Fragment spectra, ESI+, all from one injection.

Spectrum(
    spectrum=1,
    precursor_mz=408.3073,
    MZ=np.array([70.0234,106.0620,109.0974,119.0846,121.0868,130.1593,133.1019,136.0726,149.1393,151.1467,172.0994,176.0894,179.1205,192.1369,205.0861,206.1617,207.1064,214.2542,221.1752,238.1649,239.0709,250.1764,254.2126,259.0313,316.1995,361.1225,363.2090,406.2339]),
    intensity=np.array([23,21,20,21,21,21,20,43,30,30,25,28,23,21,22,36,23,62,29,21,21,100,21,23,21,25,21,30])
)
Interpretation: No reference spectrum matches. No formula scored well. Low-mass fragments fit 149.1393 C5H17N4O+, 133.1019 C10H13+, 130.1593 C8H20N+. Retention 9.3 min.

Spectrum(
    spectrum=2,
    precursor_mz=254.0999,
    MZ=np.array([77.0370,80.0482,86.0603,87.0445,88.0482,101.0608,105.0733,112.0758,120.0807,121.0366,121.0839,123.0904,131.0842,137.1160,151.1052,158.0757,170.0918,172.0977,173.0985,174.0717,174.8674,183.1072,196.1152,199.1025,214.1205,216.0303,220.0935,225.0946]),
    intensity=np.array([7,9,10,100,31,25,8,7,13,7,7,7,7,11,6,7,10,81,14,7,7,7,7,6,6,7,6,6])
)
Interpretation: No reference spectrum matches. No formula scored well. Low-mass fragments fit 87.0445 C4H7O2+, 86.0603 C4H8NO+. Retention 9.3 min.

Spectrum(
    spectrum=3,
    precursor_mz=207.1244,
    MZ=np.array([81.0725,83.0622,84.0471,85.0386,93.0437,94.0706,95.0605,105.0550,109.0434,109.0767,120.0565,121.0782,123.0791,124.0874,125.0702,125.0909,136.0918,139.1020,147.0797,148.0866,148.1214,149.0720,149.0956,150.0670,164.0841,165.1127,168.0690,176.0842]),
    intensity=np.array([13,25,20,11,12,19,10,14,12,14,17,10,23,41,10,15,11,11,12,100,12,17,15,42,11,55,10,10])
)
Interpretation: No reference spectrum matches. Ranked ion formulas (unconfirmed): C10H15N4O+, score 0.22. Mass differences fit CH5N to 176.0842, C2H2O to 165.1127. Low-mass fragments fit 109.0767 C6H9N2+, 85.0386 C3H5N2O+, 83.0622 C4H7N2+. Retention 9.4 min.

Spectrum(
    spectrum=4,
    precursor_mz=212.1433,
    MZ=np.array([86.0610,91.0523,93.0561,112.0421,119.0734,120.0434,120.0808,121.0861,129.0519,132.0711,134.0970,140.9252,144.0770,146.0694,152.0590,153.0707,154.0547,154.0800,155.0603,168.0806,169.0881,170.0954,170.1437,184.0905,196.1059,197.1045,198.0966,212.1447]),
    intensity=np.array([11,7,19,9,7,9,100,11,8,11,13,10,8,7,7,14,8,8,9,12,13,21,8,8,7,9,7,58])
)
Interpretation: Ion C15H18N+, likely [M+H]+ of C15H17N; structure open. (p = 0.83). Retention 9.4 min.
Peak assignments: m/z 212.1447 C15H18N+ precursor; m/z 170.0954 C12H12N+ loss of C3H6; m/z 168.0806 C12H10N+ loss of C3H8; m/z 153.0707 C12H9+ loss of C3H9N; m/z 134.0970 C9H12N+ loss of C6H6; m/z 120.0808 C8H10N+ loss of C7H8

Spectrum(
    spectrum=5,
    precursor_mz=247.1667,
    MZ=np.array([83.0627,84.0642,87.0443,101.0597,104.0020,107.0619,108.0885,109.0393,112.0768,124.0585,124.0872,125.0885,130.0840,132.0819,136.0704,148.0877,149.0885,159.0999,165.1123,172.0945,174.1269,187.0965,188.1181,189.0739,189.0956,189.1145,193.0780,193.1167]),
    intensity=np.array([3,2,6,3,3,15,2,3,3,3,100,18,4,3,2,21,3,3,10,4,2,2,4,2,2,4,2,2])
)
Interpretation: Ion formula probably C12H19N6+. (p = 0.74). Retention 9.4 min.
Peak assignments: m/z 165.1123 C8H13N4+ loss of C4H6N2; m/z 148.0877 C8H10N3+ loss of C4H9N3; m/z 124.0872 C6H10N3+; m/z 107.0619 C6H7N2+

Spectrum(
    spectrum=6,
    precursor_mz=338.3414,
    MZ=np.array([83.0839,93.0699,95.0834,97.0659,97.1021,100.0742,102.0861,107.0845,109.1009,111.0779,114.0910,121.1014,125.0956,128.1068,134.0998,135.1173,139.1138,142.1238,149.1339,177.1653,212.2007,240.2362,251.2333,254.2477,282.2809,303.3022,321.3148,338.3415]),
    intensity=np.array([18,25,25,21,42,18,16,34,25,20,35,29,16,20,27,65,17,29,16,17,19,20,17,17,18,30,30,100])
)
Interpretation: Ion C22H44NO+, likely [M+H]+ of C22H43NO; structure open. (p = 0.75). Retention 9.5 min.
Peak assignments: m/z 338.3415 C22H44NO+ precursor; m/z 321.3148 C22H41O+ loss of NH3; m/z 303.3022 C22H39+ loss of H2O + NH3; m/z 282.2809 C18H36NO+ loss of C4H8; m/z 254.2477 C16H32NO+ loss of C6H12; m/z 212.2007 C13H26NO+; m/z 177.1653 C13H21+; m/z 149.1339 C11H17+; m/z 142.1238 C8H16NO+; m/z 139.1138 C9H15O+; m/z 135.1173 C10H15+; m/z 128.1068 C7H14NO+; m/z 125.0956 C8H13O+; m/z 121.1014 C9H13+; m/z 114.0910 C6H12NO+; m/z 109.1009 C8H13+; m/z 107.0845 C8H11+; m/z 100.0742 C5H10NO+; m/z 97.1021 C7H13+; m/z 97.0659 C6H9O+; m/z 93.0699 C7H9+; m/z 83.0839 C6H11+

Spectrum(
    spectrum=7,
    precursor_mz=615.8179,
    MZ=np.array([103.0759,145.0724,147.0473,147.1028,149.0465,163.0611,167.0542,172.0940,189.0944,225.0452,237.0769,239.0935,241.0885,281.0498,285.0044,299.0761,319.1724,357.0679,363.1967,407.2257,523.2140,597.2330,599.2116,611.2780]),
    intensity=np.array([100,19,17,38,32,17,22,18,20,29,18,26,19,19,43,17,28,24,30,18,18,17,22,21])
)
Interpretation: Reads as siloxane background ion. A better scan would help confirm this. (p = 0.93). Retention 9.6 min.

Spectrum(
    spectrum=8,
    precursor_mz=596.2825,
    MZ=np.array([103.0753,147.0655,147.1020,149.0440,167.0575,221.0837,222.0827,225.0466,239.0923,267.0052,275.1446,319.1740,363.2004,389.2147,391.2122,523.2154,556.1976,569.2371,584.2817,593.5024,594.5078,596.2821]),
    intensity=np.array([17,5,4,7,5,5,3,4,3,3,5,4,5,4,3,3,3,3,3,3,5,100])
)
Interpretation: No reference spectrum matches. Ranked ion formulas (unconfirmed): C33H42NO9+, score 0.08. Retention 9.7 min.

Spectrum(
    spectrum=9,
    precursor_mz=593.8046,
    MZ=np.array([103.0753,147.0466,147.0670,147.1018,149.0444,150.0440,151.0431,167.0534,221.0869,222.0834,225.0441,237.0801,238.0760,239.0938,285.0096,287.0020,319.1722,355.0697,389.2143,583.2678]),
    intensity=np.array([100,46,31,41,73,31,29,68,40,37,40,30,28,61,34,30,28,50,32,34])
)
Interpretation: Reads as siloxane background ion. A better scan would help confirm this. (p = 0.93). Retention 9.7 min.

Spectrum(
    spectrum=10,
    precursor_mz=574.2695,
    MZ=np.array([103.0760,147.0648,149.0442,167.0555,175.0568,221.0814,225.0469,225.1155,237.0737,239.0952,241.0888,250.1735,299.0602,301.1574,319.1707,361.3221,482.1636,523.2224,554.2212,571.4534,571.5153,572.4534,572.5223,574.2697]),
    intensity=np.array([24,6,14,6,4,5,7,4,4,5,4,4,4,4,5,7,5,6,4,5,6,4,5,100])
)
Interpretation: Reads as siloxane background ion. A better scan would help confirm this. (p = 0.93). Retention 9.7 min.

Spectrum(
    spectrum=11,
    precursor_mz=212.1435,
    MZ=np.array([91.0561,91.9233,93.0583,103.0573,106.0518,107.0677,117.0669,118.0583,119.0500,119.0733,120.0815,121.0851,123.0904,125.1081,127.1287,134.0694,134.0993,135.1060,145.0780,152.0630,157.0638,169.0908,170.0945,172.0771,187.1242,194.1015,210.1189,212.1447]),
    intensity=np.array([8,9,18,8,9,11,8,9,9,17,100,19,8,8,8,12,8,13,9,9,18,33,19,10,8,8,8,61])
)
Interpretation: Ion C15H18N+, likely [M+H]+ of C15H17N; structure open. (p = 0.84). Retention 9.8 min.
Peak assignments: m/z 212.1447 C15H18N+ precursor; m/z 120.0815 C8H10N+ loss of C7H8; m/z 91.0561 C7H7+
Structure candidates for C15H17N [M+H]+, most likely first: N-phenyl-4-propan-2-ylaniline, CC(C)c1ccc(Nc2ccccc2)cc1: 0.20; N-phenyl-3-propan-2-ylaniline, CC(C)c1cccc(Nc2ccccc2)c1: 0.05; not listed: 0.75

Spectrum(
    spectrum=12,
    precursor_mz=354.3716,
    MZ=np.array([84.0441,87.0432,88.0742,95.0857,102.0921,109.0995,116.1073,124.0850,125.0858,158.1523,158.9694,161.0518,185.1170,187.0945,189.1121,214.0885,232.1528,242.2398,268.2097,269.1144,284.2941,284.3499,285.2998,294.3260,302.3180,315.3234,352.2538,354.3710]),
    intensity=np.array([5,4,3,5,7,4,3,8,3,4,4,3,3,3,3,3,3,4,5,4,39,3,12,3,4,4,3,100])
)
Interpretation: Ion C23H48NO+, likely [M+H]+ of C23H47NO; structure open. (p = 0.75). Retention 9.8 min.
Peak assignments: m/z 354.3710 C23H48NO+ precursor; m/z 284.2941 C18H38NO+ loss of C5H10; m/z 158.1523 C9H20NO+; m/z 116.1073 C6H14NO+; m/z 109.0995 C8H13+; m/z 102.0921 C5H12NO+; m/z 95.0857 C7H11+; m/z 88.0742 C4H10NO+
Structure candidates for C23H47NO [M+H]+, most likely first: amylamine-C18:0, CCCCCCCCCCCCCCCCCC(=O)NCCCCC: 0.09; N-(3-methylbutyl)octadecanamide, CCCCCCCCCCCCCCCCCC(=O)NCCC(C)C: 0.07; not listed: 0.84

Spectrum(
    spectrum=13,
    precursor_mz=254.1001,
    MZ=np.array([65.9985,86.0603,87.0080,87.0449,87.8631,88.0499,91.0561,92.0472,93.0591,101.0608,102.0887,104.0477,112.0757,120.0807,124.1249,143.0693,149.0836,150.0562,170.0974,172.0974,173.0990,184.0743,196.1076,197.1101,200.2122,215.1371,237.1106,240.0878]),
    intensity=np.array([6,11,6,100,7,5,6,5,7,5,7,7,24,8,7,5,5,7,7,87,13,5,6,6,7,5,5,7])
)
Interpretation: Ion formula probably C10H17NNaO5+. Another ion of the same compound would help confirm this. (p = 0.61). Retention 9.9 min.
Peak assignments: m/z 172.0974 C8H14NO3+ loss of C2H3NaO2; m/z 150.0562 C8H8NO2+; m/z 120.0807 C8H10N+; m/z 112.0757 C6H10NO+; m/z 101.0608 C5H9O2+; m/z 92.0472 C4H7NNa+; m/z 91.0561 C7H7+; m/z 87.0449 C4H7O2+; m/z 87.0080 C3H3O3+; m/z 86.0603 C4H8NO+; m/z 65.9985 C3NO+

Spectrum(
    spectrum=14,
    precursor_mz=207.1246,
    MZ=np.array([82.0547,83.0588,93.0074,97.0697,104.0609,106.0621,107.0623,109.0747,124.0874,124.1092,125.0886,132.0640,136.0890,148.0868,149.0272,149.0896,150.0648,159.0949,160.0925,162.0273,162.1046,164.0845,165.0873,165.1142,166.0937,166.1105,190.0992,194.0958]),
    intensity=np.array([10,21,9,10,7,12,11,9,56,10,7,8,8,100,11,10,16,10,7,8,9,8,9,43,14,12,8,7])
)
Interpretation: Ion formula probably C10H15N4O+. (p = 0.60). Retention 9.9 min.
Peak assignments: m/z 190.0992 C10H12N3O+ loss of NH3; m/z 165.1142 C8H13N4+ loss of C2H2O; m/z 162.1046 C9H12N3+ loss of CH3NO; m/z 150.0648 C7H8N3O+ loss of C3H7N; m/z 148.0868 C8H10N3+ loss of C2H5NO; m/z 124.0874 C6H10N3+ loss of C4H5NO; m/z 109.0747 C6H9N2+ loss of C4H6N2O; m/z 107.0623 C6H7N2+; m/z 93.0074 C4HN2O+; m/z 83.0588 C4H7N2+

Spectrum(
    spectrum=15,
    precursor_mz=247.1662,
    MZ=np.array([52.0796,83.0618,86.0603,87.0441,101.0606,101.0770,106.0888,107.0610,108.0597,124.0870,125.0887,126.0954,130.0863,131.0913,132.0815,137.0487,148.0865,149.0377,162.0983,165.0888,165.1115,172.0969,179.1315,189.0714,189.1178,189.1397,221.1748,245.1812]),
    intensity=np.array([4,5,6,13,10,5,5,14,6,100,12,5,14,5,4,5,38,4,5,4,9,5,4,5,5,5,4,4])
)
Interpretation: Ion formula probably C11H23N2O4+. (p = 0.69). Retention 9.9 min.
Peak assignments: m/z 172.0969 C8H14NO3+ loss of C3H9NO; m/z 165.1115 C7H17O4+ loss of C4H6N2; m/z 165.0888 C5H13N2O4+ loss of C6H10; m/z 132.0815 C9H10N+; m/z 130.0863 C6H12NO2+; m/z 107.0610 C6H7N2+; m/z 101.0606 C5H9O2+; m/z 87.0441 C4H7O2+; m/z 86.0603 C4H8NO+; m/z 83.0618 C4H7N2+

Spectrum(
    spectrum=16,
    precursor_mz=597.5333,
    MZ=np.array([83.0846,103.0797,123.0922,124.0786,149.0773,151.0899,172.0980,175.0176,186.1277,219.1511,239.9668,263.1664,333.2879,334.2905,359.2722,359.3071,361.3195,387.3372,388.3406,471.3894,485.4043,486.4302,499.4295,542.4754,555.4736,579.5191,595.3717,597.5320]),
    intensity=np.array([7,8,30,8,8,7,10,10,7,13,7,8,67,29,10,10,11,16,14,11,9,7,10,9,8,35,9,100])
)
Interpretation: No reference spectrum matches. Ranked ion formulas (unconfirmed): C39H69N2O2+, score 0.71. Top candidate: [M+H]+ of C39H68N2O2. Under C39H69N2O2+: assigned ions: 579.5191 C39H67N2O+, 499.4295 C32H55N2O2+, 486.4302 C32H56NO2+, 387.3372 C25H43N2O+, 361.3195 C23H41N2O+, 359.3071 C23H39N2O+, 359.2722 C22H35N2O2+, 333.2879 C21H37N2O+, 219.1511 C13H19N2O+, 186.1277 C13H16N+, 123.0922 C7H11N2+, 83.0846 C6H11+. Retention 10.0 min.

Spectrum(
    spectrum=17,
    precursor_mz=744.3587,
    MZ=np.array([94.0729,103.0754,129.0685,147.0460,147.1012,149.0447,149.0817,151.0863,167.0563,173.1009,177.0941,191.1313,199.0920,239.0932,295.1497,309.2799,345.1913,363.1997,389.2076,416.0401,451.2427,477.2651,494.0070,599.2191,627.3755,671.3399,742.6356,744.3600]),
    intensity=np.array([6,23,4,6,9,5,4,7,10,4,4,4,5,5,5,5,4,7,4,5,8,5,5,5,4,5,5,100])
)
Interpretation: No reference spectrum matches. No formula scored well. Retention 10.0 min.

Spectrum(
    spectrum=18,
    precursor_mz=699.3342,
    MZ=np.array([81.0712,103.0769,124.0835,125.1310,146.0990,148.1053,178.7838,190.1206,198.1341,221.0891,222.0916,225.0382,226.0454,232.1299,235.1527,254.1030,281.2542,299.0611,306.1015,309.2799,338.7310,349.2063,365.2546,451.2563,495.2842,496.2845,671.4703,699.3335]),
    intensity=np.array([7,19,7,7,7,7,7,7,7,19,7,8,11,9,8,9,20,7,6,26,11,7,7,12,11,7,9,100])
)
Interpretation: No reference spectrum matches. No formula scored well. Low-mass fragments fit 125.1310 C9H17+, 81.0712 C6H9+. Retention 10.1 min.

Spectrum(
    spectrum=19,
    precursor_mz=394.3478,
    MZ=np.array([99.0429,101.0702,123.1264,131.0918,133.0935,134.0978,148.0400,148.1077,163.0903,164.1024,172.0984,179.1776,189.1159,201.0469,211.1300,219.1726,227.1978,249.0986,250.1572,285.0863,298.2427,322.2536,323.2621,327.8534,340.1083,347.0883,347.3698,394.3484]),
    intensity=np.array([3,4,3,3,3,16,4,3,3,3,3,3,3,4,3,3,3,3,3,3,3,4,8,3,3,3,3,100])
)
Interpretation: Composition C28H44N+; not identified further. A better scan would help confirm this. Retention 10.2 min.

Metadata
Mass spectrometer: maXis
Method: C18 reversed phase, positive mode, LC-MS/MS, maXis Impact
Run type: blank
Project: Swab background analysis of catchall buccal swabs
